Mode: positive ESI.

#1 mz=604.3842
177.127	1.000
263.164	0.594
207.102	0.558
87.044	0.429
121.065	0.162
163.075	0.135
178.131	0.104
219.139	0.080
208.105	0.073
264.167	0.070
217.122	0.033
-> [M+NH4]+ of C34H50O8, probably Cc1cc(CCC(=O)OCCOCCOCCOC(=O)CCc2cc(C)c(O)c(C(C)(C)C)c2)cc(C(C)(C)C)c1O. Estimated probability 0.85. RT = 6.1 min.
Fragment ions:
87.044 C4H7O2+
121.065 C8H9O+
163.075 C10H11O2+
177.127 C12H17O+
207.102 C12H15O3+
219.139 C14H19O2+
263.164 C16H23O3+
Structure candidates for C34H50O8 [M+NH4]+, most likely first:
Cc1cc(CCC(=O)OCCOCCOCCOC(=O)CCc2cc(C)c(O)c(C(C)(C)C)c2)cc(C(C)(C)C)c1O (0.85)
none of these (0.15)

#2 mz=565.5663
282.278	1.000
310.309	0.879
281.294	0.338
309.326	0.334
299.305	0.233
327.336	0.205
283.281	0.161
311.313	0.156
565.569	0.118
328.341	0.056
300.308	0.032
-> [M+H]+ of C36H72N2O2; probably N-[2-(hexadecanoylamino)ethyl]octadecanamide, CCCCCCCCCCCCCCCCCC(=O)NCCNC(=O)CCCCCCCCCCCCCCC or a near isomer. Likely class: Fatty Acyls. Estimated probability 0.73. RT = 6.1 min.
Fragment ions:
281.294 C18H37N2+
282.278 C18H36NO+
299.305 C18H39N2O+
309.326 C20H41N2+
310.309 C20H40NO+
327.336 C20H43N2O+
565.569 C36H73N2O2+ precursor
Structure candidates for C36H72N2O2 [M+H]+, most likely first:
N-[2-(hexadecanoylamino)ethyl]octadecanamide, CCCCCCCCCCCCCCCCCC(=O)NCCNC(=O)CCCCCCCCCCCCCCC (0.73)
none of these (0.27)

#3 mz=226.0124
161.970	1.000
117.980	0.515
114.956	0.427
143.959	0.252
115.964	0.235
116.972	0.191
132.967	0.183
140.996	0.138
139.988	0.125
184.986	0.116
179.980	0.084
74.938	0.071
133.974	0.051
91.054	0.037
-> Reads as inorganic or metal-containing ion. Estimated probability 0.80. RT = 6.1 min

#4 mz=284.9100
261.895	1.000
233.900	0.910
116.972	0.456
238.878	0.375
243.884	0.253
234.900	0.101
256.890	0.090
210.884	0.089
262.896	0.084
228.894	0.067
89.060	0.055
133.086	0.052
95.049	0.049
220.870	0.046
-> Reads as inorganic or metal-containing ion. Estimated probability 0.80. RT = 6.2 min

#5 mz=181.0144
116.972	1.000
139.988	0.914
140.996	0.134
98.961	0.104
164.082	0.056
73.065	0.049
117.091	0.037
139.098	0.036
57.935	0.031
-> Reads as inorganic or metal-containing ion. Estimated probability 0.80. RT = 6.2 min

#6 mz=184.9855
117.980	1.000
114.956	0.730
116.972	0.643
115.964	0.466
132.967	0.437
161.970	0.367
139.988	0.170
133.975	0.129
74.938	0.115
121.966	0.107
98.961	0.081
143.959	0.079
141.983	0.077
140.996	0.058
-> Reads as inorganic or metal-containing ion. Estimated probability 0.80. RT = 6.2 min

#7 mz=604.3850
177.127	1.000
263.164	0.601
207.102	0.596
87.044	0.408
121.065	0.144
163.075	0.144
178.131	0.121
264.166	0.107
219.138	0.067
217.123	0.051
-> [M+NH4]+ of C34H50O8, probably Cc1cc(CCC(=O)OCCOCCOCCOC(=O)CCc2cc(C)c(O)c(C(C)(C)C)c2)cc(C(C)(C)C)c1O. Estimated probability 0.85. RT = 6.2 min.
Fragment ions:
87.044 C4H7O2+
121.065 C8H9O+
163.075 C10H11O2+
177.127 C12H17O+
207.102 C12H15O3+
217.123 C14H17O2+
219.138 C14H19O2+
263.164 C16H23O3+
Structure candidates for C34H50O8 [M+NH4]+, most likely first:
Cc1cc(CCC(=O)OCCOCCOCCOC(=O)CCc2cc(C)c(O)c(C(C)(C)C)c2)cc(C(C)(C)C)c1O (0.85)
none of these (0.15)

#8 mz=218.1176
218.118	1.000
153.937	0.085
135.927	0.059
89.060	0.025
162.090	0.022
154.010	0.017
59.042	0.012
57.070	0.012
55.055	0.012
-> Ion formula probably C13H16NO2+. A better scan would help confirm this. RT = 6.2 min

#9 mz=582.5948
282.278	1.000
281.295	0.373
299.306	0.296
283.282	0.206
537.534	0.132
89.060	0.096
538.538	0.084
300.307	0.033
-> [M+NH4]+ of C36H72N2O2; probably N-[2-(hexadecanoylamino)ethyl]octadecanamide, CCCCCCCCCCCCCCCCCC(=O)NCCNC(=O)CCCCCCCCCCCCCCC or a near isomer. Estimated probability 0.71. RT = 6.3 min.
Fragment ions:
281.295 C18H37N2+
282.278 C18H36NO+
299.306 C18H39N2O+
537.534 C34H69N2O2+ (loss of C2H7N)
Structure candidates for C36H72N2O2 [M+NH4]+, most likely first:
N-[2-(hexadecanoylamino)ethyl]octadecanamide, CCCCCCCCCCCCCCCCCC(=O)NCCNC(=O)CCCCCCCCCCCCCCC (0.71)
none of these (0.29)

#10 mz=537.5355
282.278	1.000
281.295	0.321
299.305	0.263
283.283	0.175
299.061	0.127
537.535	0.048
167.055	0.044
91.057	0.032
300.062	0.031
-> [M+H]+ of C34H68N2O2; probably N-[2-(hexadecanoylamino)ethyl]hexadecanamide, CCCCCCCCCCCCCCCC(=O)NCCNC(=O)CCCCCCCCCCCCCCC or a near isomer. Estimated probability 0.72. RT = 6.3 min.
Fragment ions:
281.295 C18H37N2+
282.278 C18H36NO+
299.305 C18H39N2O+
537.535 C34H69N2O2+ precursor
Structure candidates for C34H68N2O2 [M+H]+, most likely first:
N-[2-(hexadecanoylamino)ethyl]hexadecanamide, CCCCCCCCCCCCCCCC(=O)NCCNC(=O)CCCCCCCCCCCCCCC (0.72)
2-hexyl-N-[2-(2-hexyldecanoylamino)ethyl]decanamide, CCCCCCCCC(CCCCCC)C(=O)NCCNC(=O)C(CCCCCC)CCCCCCCC (0.04)
none of these (0.24)

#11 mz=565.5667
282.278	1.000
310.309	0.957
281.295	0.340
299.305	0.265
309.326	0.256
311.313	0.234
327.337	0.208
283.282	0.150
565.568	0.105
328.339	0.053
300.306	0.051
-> [M+H]+ of C36H72N2O2; probably N-[2-(hexadecanoylamino)ethyl]octadecanamide, CCCCCCCCCCCCCCCCCC(=O)NCCNC(=O)CCCCCCCCCCCCCCC or a near isomer. Estimated probability 0.73. RT = 6.3 min.
Fragment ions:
281.295 C18H37N2+
282.278 C18H36NO+
299.305 C18H39N2O+
309.326 C20H41N2+
310.309 C20H40NO+
327.337 C20H43N2O+
565.568 C36H73N2O2+ precursor
Structure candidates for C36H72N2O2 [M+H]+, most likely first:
N-[2-(hexadecanoylamino)ethyl]octadecanamide, CCCCCCCCCCCCCCCCCC(=O)NCCNC(=O)CCCCCCCCCCCCCCC (0.73)
none of these (0.27)

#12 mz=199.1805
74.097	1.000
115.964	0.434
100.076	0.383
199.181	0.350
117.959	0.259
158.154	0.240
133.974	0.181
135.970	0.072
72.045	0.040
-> Likely formula C11H22N2O ([M+H]+, ion C11H23N2O+). Estimated probability 0.75. RT = 6.3 min.
Fragment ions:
72.045 C3H6NO+ (loss of C8H17N)
74.097 C4H12N+ (loss of C7H11NO)
100.076 C5H10NO+ (loss of C6H13N)
158.154 C9H20NO+ (loss of C2H3N)
199.181 C11H23N2O+ precursor
Structure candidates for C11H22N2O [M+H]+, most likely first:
3-cyclohexyl-1,1-diethylurea, CCN(CC)C(=O)NC1CCCCC1 (0.49)
none of these (0.51)

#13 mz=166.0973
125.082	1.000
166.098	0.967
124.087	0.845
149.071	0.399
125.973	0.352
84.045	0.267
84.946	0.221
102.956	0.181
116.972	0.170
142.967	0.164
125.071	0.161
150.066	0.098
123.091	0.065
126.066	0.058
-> Likely formula C8H11N3O ([M+H]+, ion C8H12N3O+). RT = 6.3 min

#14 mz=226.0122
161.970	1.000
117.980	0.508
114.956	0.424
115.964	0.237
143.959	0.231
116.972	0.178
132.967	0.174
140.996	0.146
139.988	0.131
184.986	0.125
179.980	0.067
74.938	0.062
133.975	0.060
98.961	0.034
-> Reads as inorganic or metal-containing ion. Estimated probability 0.80. RT = 6.3 min

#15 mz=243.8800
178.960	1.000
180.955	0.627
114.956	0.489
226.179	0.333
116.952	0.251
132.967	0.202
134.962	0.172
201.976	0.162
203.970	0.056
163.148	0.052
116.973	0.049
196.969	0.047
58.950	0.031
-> Reads as inorganic or metal-containing ion. Estimated probability 0.80. RT = 6.3 min

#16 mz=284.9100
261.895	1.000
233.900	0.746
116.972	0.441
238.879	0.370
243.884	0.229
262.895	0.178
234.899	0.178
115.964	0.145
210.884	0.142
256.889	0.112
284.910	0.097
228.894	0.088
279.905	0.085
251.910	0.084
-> Reads as inorganic or metal-containing ion. Estimated probability 0.80. RT = 6.4 min

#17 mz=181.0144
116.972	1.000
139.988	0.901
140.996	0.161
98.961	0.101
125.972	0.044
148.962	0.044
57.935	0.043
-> Reads as inorganic or metal-containing ion. Estimated probability 0.80. RT = 6.4 min

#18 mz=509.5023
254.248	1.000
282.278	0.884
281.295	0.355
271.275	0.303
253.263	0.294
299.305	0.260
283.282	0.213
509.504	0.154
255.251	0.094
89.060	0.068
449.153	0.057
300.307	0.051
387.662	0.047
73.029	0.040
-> [M+H]+ of C32H64N2O2; probably N-[2-(tetradecanoylamino)ethyl]hexadecanamide, CCCCCCCCCCCCCCCC(=O)NCCNC(=O)CCCCCCCCCCCCC or a near isomer. Estimated probability 0.78. RT = 6.4 min.
Fragment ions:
73.029 C3H5O2+
253.263 C16H33N2+
254.248 C16H32NO+
271.275 C16H35N2O+
281.295 C18H37N2+
282.278 C18H36NO+
299.305 C18H39N2O+
509.504 C32H65N2O2+ precursor
Structure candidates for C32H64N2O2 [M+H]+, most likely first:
N-[2-(tetradecanoylamino)ethyl]hexadecanamide, CCCCCCCCCCCCCCCC(=O)NCCNC(=O)CCCCCCCCCCCCC (0.78)
none of these (0.22)

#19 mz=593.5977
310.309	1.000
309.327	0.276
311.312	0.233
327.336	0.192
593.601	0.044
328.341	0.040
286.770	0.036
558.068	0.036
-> [M+H]+ of C38H76N2O2; probably CCCCCCCCCCCCCCCCCC(=O)NCCNC(=O)CCCCCCCCCCCCCCCCC or a near isomer. Estimated probability 0.75. RT = 6.4 min.
Fragment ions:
309.327 C20H41N2+
310.309 C20H40NO+
327.336 C20H43N2O+
593.601 C38H77N2O2+ precursor
Structure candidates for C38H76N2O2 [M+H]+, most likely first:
CCCCCCCCCCCCCCCCCC(=O)NCCNC(=O)CCCCCCCCCCCCCCCCC (0.75)
none of these (0.25)

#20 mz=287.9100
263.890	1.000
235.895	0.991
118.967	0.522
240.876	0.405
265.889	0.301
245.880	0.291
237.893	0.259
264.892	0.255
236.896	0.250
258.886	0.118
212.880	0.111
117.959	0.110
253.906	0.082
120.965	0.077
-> Reads as inorganic or metal-containing ion. Estimated probability 0.80. RT = 6.4 min

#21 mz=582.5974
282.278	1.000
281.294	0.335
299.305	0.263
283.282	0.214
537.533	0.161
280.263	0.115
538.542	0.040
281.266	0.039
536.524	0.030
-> [M+NH4]+ of C36H72N2O2; probably N-[2-(hexadecanoylamino)ethyl]octadecanamide, CCCCCCCCCCCCCCCCCC(=O)NCCNC(=O)CCCCCCCCCCCCCCC or a near isomer. Estimated probability 0.70. RT = 6.4 min.
Fragment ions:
280.263 C18H34NO+
281.294 C18H37N2+
282.278 C18H36NO+
299.305 C18H39N2O+
537.533 C34H69N2O2+ (loss of C2H7N)
Structure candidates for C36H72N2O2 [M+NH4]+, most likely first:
N-[2-(hexadecanoylamino)ethyl]octadecanamide, CCCCCCCCCCCCCCCCCC(=O)NCCNC(=O)CCCCCCCCCCCCCCC (0.70)
none of these (0.30)

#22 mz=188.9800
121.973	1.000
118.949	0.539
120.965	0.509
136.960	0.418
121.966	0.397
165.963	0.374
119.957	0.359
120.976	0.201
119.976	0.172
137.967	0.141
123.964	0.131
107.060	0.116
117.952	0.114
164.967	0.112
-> Reads as inorganic or metal-containing ion. Estimated probability 0.80. RT = 6.4 min

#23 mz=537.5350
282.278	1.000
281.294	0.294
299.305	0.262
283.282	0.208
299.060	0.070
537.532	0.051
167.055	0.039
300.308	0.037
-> [M+H]+ of C34H68N2O2; a weak lead is N-[2-(hexadecanoylamino)ethyl]hexadecanamide, CCCCCCCCCCCCCCCC(=O)NCCNC(=O)CCCCCCCCCCCCCCC or something close to it. Estimated probability 0.68. RT = 6.4 min.
Fragment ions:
281.294 C18H37N2+
282.278 C18H36NO+
299.305 C18H39N2O+
537.532 C34H69N2O2+ precursor
Structure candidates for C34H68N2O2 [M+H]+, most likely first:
N-[2-(hexadecanoylamino)ethyl]hexadecanamide, CCCCCCCCCCCCCCCC(=O)NCCNC(=O)CCCCCCCCCCCCCCC (0.68)
none of these (0.32)

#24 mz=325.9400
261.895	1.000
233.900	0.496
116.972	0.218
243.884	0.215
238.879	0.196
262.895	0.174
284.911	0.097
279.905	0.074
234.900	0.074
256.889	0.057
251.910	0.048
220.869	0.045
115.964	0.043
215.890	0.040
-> Reads as inorganic or metal-containing ion. Estimated probability 0.80. RT = 6.4 min

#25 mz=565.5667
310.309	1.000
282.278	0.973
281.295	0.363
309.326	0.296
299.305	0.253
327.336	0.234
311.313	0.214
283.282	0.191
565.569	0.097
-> [M+H]+ of C36H72N2O2; probably N-[2-(hexadecanoylamino)ethyl]octadecanamide, CCCCCCCCCCCCCCCCCC(=O)NCCNC(=O)CCCCCCCCCCCCCCC or a near isomer. Likely class: Fatty Acyls. Estimated probability 0.73. RT = 6.5 min.
Fragment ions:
281.295 C18H37N2+
282.278 C18H36NO+
299.305 C18H39N2O+
309.326 C20H41N2+
310.309 C20H40NO+
327.336 C20H43N2O+
565.569 C36H73N2O2+ precursor
Structure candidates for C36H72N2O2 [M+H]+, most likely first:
N-[2-(hexadecanoylamino)ethyl]octadecanamide, CCCCCCCCCCCCCCCCCC(=O)NCCNC(=O)CCCCCCCCCCCCCCC (0.73)
none of these (0.27)

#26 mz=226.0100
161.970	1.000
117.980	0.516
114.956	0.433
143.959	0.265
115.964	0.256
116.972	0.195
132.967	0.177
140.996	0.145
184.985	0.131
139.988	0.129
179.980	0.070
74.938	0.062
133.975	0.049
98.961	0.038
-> Reads as inorganic or metal-containing ion. Estimated probability 0.80. RT = 6.5 min

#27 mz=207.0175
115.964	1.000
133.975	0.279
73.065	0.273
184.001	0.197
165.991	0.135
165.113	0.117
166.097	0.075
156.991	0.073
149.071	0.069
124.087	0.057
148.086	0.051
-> No confident match or formula. RT = 6.5 min

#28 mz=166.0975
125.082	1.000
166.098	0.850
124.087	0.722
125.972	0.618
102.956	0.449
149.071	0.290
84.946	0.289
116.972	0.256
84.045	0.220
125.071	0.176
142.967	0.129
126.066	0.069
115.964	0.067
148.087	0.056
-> Likely formula C8H11N3O ([M+H]+, ion C8H12N3O+). RT = 6.5 min

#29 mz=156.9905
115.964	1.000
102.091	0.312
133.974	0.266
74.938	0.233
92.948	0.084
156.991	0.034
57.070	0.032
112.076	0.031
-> Reads as inorganic or metal-containing ion. A better scan would help confirm this. Estimated probability 0.66. RT = 6.5 min

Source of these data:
MS platform: Q Exactive
Run details: material: sulfa drug standard mix (sulfamethazine, sulfamethizole, sulfachloropyridazine, amitriptyline, coumarin 314); run type: standard
Project: ONR RatStudy
MassIVE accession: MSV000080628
